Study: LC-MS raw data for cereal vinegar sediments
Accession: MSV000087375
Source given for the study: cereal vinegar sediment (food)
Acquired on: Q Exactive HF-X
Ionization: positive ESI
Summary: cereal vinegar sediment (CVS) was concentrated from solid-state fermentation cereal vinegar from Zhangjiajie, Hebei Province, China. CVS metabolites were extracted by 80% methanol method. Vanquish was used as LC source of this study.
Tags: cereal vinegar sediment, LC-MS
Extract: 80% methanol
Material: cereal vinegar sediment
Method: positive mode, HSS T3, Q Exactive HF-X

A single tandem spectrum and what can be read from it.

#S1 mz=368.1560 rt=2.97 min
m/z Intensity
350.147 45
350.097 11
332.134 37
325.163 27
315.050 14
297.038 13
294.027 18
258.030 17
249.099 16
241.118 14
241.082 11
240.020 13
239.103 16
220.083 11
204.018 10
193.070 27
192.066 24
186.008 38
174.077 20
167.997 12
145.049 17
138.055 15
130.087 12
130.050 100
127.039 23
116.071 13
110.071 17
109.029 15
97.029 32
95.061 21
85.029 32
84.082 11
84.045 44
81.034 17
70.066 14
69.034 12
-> Mass differences fit H2O to 350.147. Low-mass fragments fit 138.055 C7H8NO2+, 130.087 C6H12NO2+, 130.050 C5H8NO3+, 116.071 C5H10NO2+, 110.071 C5H8N3+, 109.029 C6H5O2+, 97.029 C5H5O2+, 95.061 C5H7N2+, 85.029 C4H5O2+, 84.082 C5H10N+, 84.045 C4H6NO+, 81.034 C5H5O+, 70.066 C4H8N+, 69.034 C4H5O+. Possible markers: 110.071 (histidine immonium), 84.045 (glutamate or glutamine fragment). Formula candidates: C15H22N5O6+ (75% of fragment height).
